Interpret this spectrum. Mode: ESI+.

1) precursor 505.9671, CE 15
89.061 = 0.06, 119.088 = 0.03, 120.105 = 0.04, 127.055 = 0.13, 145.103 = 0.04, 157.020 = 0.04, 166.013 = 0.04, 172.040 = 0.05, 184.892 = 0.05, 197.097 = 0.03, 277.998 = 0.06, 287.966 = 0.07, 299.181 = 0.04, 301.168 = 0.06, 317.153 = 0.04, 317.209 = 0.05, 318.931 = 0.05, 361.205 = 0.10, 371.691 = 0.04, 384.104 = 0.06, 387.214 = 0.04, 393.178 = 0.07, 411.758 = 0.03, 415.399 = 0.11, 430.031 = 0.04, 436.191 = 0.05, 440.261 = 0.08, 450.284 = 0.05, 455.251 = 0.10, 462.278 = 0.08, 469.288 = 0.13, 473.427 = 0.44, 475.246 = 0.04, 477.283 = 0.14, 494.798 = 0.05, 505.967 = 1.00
Not annotated. The spectrum may be mixed. tR 464 s.

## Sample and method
MS platform: Waters SYNAPT G2-S
